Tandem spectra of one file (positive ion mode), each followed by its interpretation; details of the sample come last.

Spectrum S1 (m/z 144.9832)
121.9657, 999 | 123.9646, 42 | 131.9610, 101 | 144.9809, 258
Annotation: Likely inorganic or metal-containing ion. Confidence 0.80. Observed at 9.9 min.

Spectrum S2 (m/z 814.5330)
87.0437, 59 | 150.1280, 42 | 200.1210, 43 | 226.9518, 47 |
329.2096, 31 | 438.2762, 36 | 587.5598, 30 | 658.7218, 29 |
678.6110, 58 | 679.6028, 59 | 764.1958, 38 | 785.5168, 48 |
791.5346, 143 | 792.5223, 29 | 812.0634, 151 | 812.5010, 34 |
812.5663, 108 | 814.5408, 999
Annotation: By mass alone: 150.1280 C10H16N+, 87.0437 C4H7O2+. Observed at 9.0 min.

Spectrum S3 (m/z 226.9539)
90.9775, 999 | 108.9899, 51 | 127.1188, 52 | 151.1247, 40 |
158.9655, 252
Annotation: Likely salt cluster ion: C3HO4F3Na3+. Confidence 0.97. Observed at 9.2 min.

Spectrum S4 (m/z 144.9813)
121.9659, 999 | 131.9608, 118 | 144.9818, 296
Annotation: Likely inorganic or metal-containing ion. Confidence 0.80. Observed at 9.4 min.

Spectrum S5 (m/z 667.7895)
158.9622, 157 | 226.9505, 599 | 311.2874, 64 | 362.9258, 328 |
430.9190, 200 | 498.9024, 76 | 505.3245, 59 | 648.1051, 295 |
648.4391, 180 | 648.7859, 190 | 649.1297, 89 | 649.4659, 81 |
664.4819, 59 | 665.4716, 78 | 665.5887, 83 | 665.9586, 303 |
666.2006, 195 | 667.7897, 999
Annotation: Likely inorganic or metal-containing ion. Confidence 0.80. Observed at 9.8 min.

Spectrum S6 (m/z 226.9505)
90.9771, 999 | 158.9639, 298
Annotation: Likely salt cluster ion: C3HO4F3Na3+. Confidence 0.97. Observed at 9.2 min.

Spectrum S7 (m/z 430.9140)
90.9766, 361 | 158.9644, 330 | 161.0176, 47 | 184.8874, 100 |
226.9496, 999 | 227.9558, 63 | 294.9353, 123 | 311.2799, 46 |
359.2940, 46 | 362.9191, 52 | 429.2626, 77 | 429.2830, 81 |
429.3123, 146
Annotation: Likely inorganic or metal-containing ion. Confidence 0.80. Observed at 9.6 min.

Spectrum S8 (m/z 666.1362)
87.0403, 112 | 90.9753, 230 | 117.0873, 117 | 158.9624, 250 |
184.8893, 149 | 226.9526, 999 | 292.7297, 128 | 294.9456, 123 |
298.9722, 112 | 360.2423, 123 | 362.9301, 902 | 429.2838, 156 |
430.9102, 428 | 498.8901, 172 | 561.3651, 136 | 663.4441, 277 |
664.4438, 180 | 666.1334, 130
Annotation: Likely inorganic or metal-containing ion. Confidence 0.80. Observed at 9.9 min.

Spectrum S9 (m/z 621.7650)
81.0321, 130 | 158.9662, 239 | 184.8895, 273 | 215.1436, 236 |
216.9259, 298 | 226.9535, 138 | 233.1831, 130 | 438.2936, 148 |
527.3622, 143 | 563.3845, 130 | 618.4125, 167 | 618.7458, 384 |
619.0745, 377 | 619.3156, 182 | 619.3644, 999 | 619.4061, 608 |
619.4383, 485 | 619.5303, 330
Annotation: No annotation. Observed at 9.5 min.

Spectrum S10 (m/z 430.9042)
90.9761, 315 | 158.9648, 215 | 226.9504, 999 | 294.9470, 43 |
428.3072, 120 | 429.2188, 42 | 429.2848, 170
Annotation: Likely inorganic or metal-containing ion. Confidence 0.80. Observed at 9.6 min.

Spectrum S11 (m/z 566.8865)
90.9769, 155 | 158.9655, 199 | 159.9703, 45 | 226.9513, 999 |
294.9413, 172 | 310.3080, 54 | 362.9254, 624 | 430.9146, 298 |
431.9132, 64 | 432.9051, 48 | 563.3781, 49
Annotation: Likely inorganic or metal-containing ion. Confidence 0.80. Observed at 10.1 min.

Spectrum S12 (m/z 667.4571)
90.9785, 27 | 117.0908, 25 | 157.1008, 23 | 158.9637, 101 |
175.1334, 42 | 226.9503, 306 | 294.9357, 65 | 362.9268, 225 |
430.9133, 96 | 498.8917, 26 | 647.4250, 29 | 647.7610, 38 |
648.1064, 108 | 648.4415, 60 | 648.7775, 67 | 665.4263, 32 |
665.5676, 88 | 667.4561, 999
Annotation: By mass alone: 157.1008 C12H13+, 117.0908 C6H13O2+. Observed at 9.9 min.

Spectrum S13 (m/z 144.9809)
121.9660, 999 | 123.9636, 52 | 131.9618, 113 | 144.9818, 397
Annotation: Likely inorganic or metal-containing ion. Confidence 0.80. Observed at 9.9 min.

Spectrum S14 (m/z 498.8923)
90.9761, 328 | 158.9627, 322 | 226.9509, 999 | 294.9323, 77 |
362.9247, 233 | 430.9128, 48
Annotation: Likely inorganic or metal-containing ion. Confidence 0.80. Observed at 10.0 min.

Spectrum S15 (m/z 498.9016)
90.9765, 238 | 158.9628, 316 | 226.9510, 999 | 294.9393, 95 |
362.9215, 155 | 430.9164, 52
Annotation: Likely inorganic or metal-containing ion. Confidence 0.80. Observed at 9.9 min.

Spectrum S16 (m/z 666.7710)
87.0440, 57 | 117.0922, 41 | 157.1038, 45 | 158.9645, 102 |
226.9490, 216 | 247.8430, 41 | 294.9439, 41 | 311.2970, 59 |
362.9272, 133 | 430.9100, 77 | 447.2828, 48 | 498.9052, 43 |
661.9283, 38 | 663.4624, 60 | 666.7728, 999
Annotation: Likely inorganic or metal-containing ion. Confidence 0.80. Observed at 10.0 min.

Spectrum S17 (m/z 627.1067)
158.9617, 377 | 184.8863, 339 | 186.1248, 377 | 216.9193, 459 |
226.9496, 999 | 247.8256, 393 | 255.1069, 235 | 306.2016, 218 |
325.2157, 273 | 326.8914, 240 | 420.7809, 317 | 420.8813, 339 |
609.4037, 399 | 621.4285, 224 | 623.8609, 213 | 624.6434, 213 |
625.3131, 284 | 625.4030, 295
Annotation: Likely inorganic or metal-containing ion. Confidence 0.65. Observed at 9.4 min.

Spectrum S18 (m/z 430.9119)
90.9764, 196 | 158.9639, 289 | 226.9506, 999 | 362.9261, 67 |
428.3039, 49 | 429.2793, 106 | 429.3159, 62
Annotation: Likely inorganic or metal-containing ion. Confidence 0.80. Observed at 10.0 min.

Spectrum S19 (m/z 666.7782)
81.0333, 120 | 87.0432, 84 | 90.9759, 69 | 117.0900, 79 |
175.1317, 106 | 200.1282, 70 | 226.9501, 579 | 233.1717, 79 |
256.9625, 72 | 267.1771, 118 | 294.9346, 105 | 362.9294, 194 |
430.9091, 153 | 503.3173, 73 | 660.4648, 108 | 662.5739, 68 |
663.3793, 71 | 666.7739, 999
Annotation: Likely inorganic or metal-containing ion. This scan alone may not settle the call. Confidence 0.60. Observed at 10.0 min.

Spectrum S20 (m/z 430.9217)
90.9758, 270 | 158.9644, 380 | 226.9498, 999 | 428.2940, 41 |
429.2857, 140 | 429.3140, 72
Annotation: Likely inorganic or metal-containing ion. Confidence 0.80. Observed at 9.9 min.

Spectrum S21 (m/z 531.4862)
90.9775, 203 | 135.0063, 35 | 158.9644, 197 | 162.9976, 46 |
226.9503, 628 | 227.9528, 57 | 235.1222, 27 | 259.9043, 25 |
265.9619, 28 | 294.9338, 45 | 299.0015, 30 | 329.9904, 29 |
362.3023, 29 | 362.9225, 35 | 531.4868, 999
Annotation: Ion formula C32H64N2NaO2+; adduct and structure open. This ion alone may not settle the call. Observed at 9.7 min.

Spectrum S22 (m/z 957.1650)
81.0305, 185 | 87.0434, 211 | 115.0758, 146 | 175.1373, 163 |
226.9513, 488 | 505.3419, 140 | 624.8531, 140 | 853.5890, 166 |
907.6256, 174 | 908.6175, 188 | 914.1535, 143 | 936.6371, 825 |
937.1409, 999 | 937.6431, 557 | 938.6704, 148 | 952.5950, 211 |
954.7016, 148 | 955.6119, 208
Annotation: By mass alone: 115.0758 C6H11O2+, 87.0434 C4H7O2+. Observed at 9.8 min.

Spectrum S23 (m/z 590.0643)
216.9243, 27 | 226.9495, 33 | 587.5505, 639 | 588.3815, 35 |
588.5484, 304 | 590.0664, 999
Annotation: Likely inorganic or metal-containing ion. This scan alone may not settle the call. Confidence 0.78. Observed at 9.1 min.

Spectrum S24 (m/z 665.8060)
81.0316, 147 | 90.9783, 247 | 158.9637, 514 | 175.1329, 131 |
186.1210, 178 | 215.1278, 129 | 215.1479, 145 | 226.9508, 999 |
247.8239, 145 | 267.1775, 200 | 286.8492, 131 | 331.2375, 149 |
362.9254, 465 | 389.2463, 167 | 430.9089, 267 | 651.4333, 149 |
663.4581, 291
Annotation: Likely inorganic or metal-containing ion. Confidence 0.80. Observed at 10.0 min.

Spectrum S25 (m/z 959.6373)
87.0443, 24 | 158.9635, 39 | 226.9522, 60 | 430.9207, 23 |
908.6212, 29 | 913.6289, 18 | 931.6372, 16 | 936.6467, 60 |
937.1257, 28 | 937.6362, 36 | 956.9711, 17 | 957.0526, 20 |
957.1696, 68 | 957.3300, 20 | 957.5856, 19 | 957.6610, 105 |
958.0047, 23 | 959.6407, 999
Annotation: Precursor loses CH2O2 to 913.6289. By mass alone: 87.0443 C4H7O2+. Observed at 9.8 min.

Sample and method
Species: Homo sapiens
Mass spectrometer: maXis
Study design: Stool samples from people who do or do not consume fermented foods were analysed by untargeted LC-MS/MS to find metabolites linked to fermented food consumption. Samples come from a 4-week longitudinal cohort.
Material: feces
Data set: Danone fermentation study
